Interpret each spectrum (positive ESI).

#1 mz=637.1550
peak 123.043 23 / peak 151.039 21 C8H7O3+ / peak 169.049 31 C8H9O4+ / peak 183.064 38 C9H11O4+ / peak 193.049 30 C10H9O4+
peak 209.043 42 C10H9O5+ / peak 407.078 20 C15H19O13+ / peak 453.082 17 / peak 455.098 23 / peak 471.103 16 C27H19O8+ loss of C5H10O6
peak 499.105 46 C21H23O14+ loss of C11H6 / peak 500.103 25 / peak 513.119 64 / peak 514.120 16 / peak 517.113 100 C28H21O10+ loss of C4H8O4
peak 518.116 42 / peak 527.097 20 C29H19O10+ loss of C3H10O4 / peak 531.131 24 / peak 541.111 21 C30H21O10+ loss of C2H8O4 / peak 545.108 20
peak 549.138 15 C29H25O11+ loss of C3H4O3 / peak 557.109 16 / peak 559.120 27 C30H23O11+ loss of C2H6O3 / peak 577.135 33 / peak 579.148 20 C30H27O12+ loss of C2H2O2
peak 587.119 23 / peak 591.152 38 / peak 635.142 35
Interpretation: Tentative composition C32H29O14+. (p = 0.80). Eluted at 255 s.

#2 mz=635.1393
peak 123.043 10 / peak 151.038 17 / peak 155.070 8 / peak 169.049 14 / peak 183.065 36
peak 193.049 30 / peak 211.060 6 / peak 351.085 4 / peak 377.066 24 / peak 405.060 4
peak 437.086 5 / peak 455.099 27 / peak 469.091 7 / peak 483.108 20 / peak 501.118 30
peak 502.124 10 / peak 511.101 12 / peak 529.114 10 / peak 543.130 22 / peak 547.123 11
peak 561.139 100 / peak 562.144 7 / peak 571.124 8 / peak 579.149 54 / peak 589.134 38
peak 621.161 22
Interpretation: Ion C32H27O14+, likely [M+H]+ of C32H26O14; structure open. Eluted at 280 s.

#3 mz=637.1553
peak 151.038 36 C8H7O3+ / peak 169.048 50 C8H9O4+ / peak 183.065 58 C9H11O4+ / peak 193.049 70 C10H9O4+ / peak 209.044 43 C10H9O5+
peak 377.066 29 / peak 455.100 43 / peak 471.107 38 / peak 489.118 20 C27H21O9+ loss of C5H8O5 / peak 499.102 54 C28H19O9+ loss of C4H10O5
peak 501.116 23 C28H21O9+ loss of C4H8O5 / peak 517.115 24 / peak 527.098 47 / peak 528.103 21 / peak 545.108 58
peak 549.139 76 / peak 550.145 29 / peak 559.126 34 / peak 561.137 60 C30H25O11+ loss of C2H4O3 / peak 577.134 99 C30H25O12+ loss of C2H4O2
peak 578.138 37 / peak 579.148 73 C30H27O12+ loss of C2H2O2 / peak 587.119 100 / peak 588.122 31 / peak 589.130 29 C31H25O12+ loss of CH4O2
peak 605.128 47 C31H25O13+ loss of CH4O / peak 619.145 32 / peak 637.156 33 C32H29O14+ (precursor)
Interpretation: The ion is C32H29O14+. (p = 1.00). Eluted at 271 s.

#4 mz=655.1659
peak 123.043 12 / peak 151.038 18 C8H7O3+ / peak 169.049 18 C8H9O4+ / peak 183.065 34 C9H11O4+ / peak 193.049 27
peak 209.044 17 C10H9O5+ / peak 377.066 21 / peak 398.242 13 / peak 453.084 12 C16H21O15+ / peak 455.097 15 C23H19O10+
peak 471.098 22 / peak 499.102 31 / peak 527.097 18 / peak 531.127 13 C29H23O10+ loss of C3H8O5 / peak 545.109 17
peak 549.139 18 C29H25O11+ loss of C3H6O4 / peak 559.123 87 C30H23O11+ loss of C2H8O4 / peak 560.126 31 / peak 577.133 100 C30H25O12+ loss of C2H6O3 / peak 578.137 33
peak 587.118 30 / peak 595.146 34 / peak 605.127 34 C31H25O13+ loss of CH6O2 / peak 606.134 13 C31H26O13+• / peak 619.143 20 C32H27O13+ loss of 2 H2O
peak 637.155 83 C32H29O14+ loss of H2O / peak 638.160 28 / peak 655.166 75 C32H31O15+ (precursor)
Interpretation: [M+H]+ of C32H30O15; a weak lead is Versixanthone J, COC(=O)C12Oc3c(-c4ccc5c(c4O)C(O)=C4C(=O)CC(CO)C(O)C4(C(=O)OC)O5)ccc(O)c3C(O)=C1C(=O)CC(C)C2O or something close to it. (p = 0.50). Eluted at 266 s.

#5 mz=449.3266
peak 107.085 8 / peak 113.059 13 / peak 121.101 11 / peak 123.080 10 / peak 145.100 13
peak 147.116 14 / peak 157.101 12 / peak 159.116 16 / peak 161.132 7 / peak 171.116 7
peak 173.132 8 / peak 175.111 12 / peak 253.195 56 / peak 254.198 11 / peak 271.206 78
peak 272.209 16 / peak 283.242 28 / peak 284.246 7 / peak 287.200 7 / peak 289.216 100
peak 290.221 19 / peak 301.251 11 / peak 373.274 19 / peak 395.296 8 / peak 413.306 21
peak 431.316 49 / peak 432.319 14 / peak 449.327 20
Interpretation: Ion C27H45O5+, likely [M+H]+ of C27H44O5; structure open. Eluted at 254 s.

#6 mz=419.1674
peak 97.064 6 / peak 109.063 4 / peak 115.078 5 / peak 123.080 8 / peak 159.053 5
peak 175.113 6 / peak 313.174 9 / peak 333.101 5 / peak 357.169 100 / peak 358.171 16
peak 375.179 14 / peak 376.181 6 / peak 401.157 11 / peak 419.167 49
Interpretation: The ion is C20H28NaO8+. This ion alone may not settle the call. Eluted at 205 s.

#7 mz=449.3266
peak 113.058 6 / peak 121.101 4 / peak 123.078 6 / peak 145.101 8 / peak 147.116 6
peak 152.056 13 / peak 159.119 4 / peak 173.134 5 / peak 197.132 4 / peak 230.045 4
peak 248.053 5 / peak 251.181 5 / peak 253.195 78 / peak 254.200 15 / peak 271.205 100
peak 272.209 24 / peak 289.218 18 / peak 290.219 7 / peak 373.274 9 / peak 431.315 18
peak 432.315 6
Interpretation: The ion is C27H45O5+. This scan alone may not settle the call. Eluted at 243 s.

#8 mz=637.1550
peak 123.043 28 / peak 151.039 32 C8H7O3+ / peak 169.049 49 C8H9O4+ / peak 183.064 70 C9H11O4+ / peak 193.050 59
peak 209.044 74 C10H9O5+ / peak 377.065 72 C21H13O7+ / peak 455.097 83 / peak 471.109 40 C20H23O13+ loss of C12H6O / peak 483.104 26 C28H19O8+ loss of C4H10O6
peak 499.104 45 C21H23O14+ loss of C11H6 / peak 501.116 47 C28H21O9+ loss of C4H8O5 / peak 502.128 26 / peak 527.100 41 / peak 543.127 28 C30H23O10+ loss of C2H6O4
peak 545.107 44 C29H21O11+ loss of C3H8O3 / peak 549.140 53 / peak 559.123 62 C30H23O11+ loss of C2H6O3 / peak 561.140 100 / peak 562.142 36
peak 577.133 66 C30H25O12+ loss of C2H4O2 / peak 579.152 80 / peak 587.118 81 C31H23O12+ loss of CH6O2 / peak 589.133 56 C31H25O12+ loss of CH4O2 / peak 605.127 26 C31H25O13+ loss of CH4O
peak 619.144 39 C32H27O13+ loss of H2O / peak 621.160 26 / peak 637.155 72 C32H29O14+ (precursor)
Interpretation: Ion C32H29O14+, likely [M+H]+ of C32H28O14; structure open. (p = 0.96). Eluted at 275 s.

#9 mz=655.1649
peak 151.038 15 C8H7O3+ / peak 183.064 30 C9H11O4+ / peak 193.049 34 C10H9O4+ / peak 209.046 16 / peak 271.207 39
peak 283.242 23 / peak 289.216 19 / peak 377.067 15 / peak 429.058 21 C24H13O8+ / peak 447.072 18 C17H19O14+
peak 453.084 15 C16H21O15+ / peak 455.100 18 C16H23O15+ / peak 455.320 18 / peak 457.054 17 / peak 499.103 26 C21H23O14+ loss of C11H8O
peak 507.095 100 / peak 508.095 25 C26H20O11+• / peak 515.099 16 C21H23O15+ loss of C11H8 / peak 541.114 15 C23H25O15+ loss of C9H6 / peak 549.141 14
peak 559.122 39 C30H23O11+ loss of C2H8O4 / peak 560.128 17 / peak 575.121 25 / peak 577.132 47 C30H25O12+ loss of C2H6O3 / peak 587.114 16 C31H23O12+ loss of CH8O3
peak 595.147 15 / peak 603.113 33 / peak 637.157 31
Interpretation: Ion C32H31O15+, likely [M+H]+ of C32H30O15; structure open. (p = 0.94). Eluted at 247 s.

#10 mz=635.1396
peak 151.038 18 C8H7O3+ / peak 169.049 13 C8H9O4+ / peak 177.016 14 C9H5O4+ / peak 183.064 30 C9H11O4+ / peak 193.048 30 C10H9O4+
peak 209.044 100 C10H9O5+ / peak 210.047 11 / peak 271.022 15 / peak 377.065 23 C21H13O7+ / peak 403.045 27
peak 421.056 16 / peak 453.083 36 / peak 455.097 39 C23H19O10+ loss of C9H8O4 / peak 471.104 11 C27H19O8+ loss of C5H8O6 / peak 499.104 18
peak 517.112 13 C28H21O10+ loss of C4H6O4 / peak 527.097 17 / peak 545.109 21 / peak 547.117 11 C29H23O11+ loss of C3H4O3 / peak 549.141 16
peak 559.125 19 / peak 561.141 25 / peak 577.134 41 C30H25O12+ loss of C2H2O2 / peak 579.149 26 C30H27O12+ loss of C2O2 / peak 587.116 30 C31H23O12+ loss of CH4O2
peak 589.133 13 C31H25O12+ loss of CH2O2 / peak 603.118 11 / peak 605.130 21
Interpretation: Ion C32H27O14+, likely [M+H]+ of C32H26O14; structure open. This scan alone may not settle the call. (p = 0.91). Eluted at 270 s.

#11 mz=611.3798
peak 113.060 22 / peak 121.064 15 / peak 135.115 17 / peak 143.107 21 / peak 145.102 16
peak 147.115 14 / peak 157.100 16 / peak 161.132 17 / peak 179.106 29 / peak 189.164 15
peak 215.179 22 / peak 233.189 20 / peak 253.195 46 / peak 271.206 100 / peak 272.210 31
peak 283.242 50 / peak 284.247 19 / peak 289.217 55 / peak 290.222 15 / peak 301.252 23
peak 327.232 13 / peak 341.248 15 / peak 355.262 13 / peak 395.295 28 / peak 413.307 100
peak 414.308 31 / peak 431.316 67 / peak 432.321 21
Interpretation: Ion C33H55O10+, likely [M+H]+ of C33H54O10; structure open. Eluted at 234 s.

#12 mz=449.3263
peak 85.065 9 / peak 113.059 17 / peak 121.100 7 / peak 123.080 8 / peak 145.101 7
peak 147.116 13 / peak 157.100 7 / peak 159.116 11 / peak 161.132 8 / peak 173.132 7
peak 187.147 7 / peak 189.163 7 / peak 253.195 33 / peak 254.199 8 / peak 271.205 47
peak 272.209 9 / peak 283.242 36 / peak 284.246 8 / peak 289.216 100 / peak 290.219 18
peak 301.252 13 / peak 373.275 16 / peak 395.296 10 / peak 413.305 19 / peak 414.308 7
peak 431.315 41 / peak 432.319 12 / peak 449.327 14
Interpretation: Ion C27H45O5+, likely [M+H]+ of C27H44O5; structure open. Eluted at 256 s.

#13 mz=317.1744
peak 105.069 15 C8H9+ / peak 109.064 13 C7H9O+ / peak 119.084 19 C9H11+ loss of C10H14O4 / peak 124.037 17 / peak 133.099 18 C10H13+ loss of C9H12O4
peak 138.017 66 / peak 145.100 13 C11H13+ loss of C8H12O4 / peak 147.082 14 / peak 150.054 15 / peak 151.112 17 C10H15O+ loss of C9H10O3
peak 153.018 33 C7H5O4+ loss of C12H20 / peak 156.027 42 / peak 157.100 18 C12H13+ loss of C7H12O4 / peak 159.081 31 / peak 161.094 16
peak 173.096 32 / peak 175.111 19 C12H15O+ loss of C7H10O3 / peak 183.115 14 C14H15+ loss of C5H10O4 / peak 185.096 13 C13H13O+ loss of C6H12O3 / peak 185.132 16 C14H17+ loss of C5H8O4
peak 197.094 19 / peak 199.110 15 C14H15O+ loss of C5H10O3 / peak 211.110 43 C15H15O+ loss of C4H10O3 / peak 212.115 14 / peak 213.126 100 C15H17O+ loss of C4H8O3
peak 214.130 16 / peak 239.143 32 C17H19O+ loss of C2H6O3 / peak 257.153 49 C17H21O2+ loss of C2H4O2
Interpretation: Tentative composition C19H25O4+. This ion alone may not settle the call. (p = 0.75). Eluted at 206 s.

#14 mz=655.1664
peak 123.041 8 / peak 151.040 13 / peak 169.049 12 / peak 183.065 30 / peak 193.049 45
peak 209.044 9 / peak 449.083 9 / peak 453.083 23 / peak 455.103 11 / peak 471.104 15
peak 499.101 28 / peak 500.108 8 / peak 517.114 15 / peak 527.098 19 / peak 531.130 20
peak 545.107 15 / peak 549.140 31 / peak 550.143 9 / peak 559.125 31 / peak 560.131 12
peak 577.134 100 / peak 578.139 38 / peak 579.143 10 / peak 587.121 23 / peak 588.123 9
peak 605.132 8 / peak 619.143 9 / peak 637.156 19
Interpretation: Ion C32H31O15+, likely [M+H]+ of C32H30O15; structure open. Eluted at 243 s.

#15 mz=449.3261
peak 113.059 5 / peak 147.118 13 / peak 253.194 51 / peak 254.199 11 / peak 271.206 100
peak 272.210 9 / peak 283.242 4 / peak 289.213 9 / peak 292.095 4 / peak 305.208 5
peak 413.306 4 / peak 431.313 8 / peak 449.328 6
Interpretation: Tentative composition C27H45O5+. This scan alone may not settle the call. Eluted at 268 s.

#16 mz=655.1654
peak 123.043 24 / peak 151.038 43 C8H7O3+ / peak 155.070 17 / peak 169.048 52 C8H9O4+ / peak 183.064 96 C9H11O4+
peak 193.049 77 C10H9O4+ / peak 211.059 16 C10H11O5+ / peak 393.060 20 C21H13O8+ / peak 471.095 38 / peak 499.103 31 C21H23O14+ loss of C11H8O
peak 513.120 24 C22H25O14+ loss of C10H6O / peak 517.113 50 C21H25O15+ loss of C11H6 / peak 518.120 22 C28H22O10+• / peak 527.097 13 C22H23O15+ loss of C10H8 / peak 531.125 13 C29H23O10+ loss of C3H8O5
peak 559.127 30 / peak 577.134 96 / peak 578.139 27 / peak 579.144 14 C30H27O12+ loss of C2H4O3 / peak 595.145 100
peak 596.149 28 / peak 597.156 13 / peak 603.113 13 C31H23O13+ loss of CH8O2 / peak 605.131 32 / peak 606.135 18 C31H26O13+•
peak 635.139 33 / peak 637.159 39 / peak 655.165 62 C32H31O15+ (precursor)
Interpretation: Ion C32H31O15+, likely [M+H]+ of C32H30O15; structure open. Likely class: Benzopyrans. (p = 0.97). Eluted at 264 s.

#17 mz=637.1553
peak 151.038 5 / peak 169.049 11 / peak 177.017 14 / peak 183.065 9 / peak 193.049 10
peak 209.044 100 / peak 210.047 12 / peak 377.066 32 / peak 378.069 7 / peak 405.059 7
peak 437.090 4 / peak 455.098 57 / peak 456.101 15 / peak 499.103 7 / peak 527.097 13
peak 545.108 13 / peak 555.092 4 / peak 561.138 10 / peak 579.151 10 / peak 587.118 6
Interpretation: The ion is C32H29O14+. This scan alone may not settle the call. Eluted at 268 s.

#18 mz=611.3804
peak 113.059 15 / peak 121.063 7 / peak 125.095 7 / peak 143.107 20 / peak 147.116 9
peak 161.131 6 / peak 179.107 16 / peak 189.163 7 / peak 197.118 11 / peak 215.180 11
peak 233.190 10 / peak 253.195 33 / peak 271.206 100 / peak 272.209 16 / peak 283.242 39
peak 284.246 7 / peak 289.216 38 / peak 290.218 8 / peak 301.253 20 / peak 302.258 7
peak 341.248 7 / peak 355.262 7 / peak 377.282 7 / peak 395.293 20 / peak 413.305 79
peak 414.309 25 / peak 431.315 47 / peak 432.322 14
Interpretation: Ion C33H55O10+, likely [M+H]+ of C33H54O10; structure open. Eluted at 233 s.

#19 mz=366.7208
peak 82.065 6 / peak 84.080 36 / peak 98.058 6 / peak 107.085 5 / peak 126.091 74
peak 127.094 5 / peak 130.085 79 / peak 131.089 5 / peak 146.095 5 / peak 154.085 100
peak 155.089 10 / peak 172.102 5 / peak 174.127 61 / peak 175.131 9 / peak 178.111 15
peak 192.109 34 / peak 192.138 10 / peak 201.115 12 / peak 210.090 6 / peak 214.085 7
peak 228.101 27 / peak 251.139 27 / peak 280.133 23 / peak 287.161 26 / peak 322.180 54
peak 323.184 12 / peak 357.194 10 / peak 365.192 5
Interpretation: Small ions: 154.085 C8H12NO2+, 146.095 C10H12N+, 84.080 C5H10N+, 82.065 C5H8N+. Often a marker: 84.080 (lysine or pipecolate immonium); isomers are possible. No confident formula. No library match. Eluted at 204 s.

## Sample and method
Species: Penicillium philippinense
Instrument: impact HD
Preparation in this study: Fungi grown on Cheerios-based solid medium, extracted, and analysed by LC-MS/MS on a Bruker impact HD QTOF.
Sample metadata: material: fungal culture extract; medium: Cheerios-based medium
Project: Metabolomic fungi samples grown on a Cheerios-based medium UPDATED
Tags: Metabolomic, fungi, Microbes, Cheerios
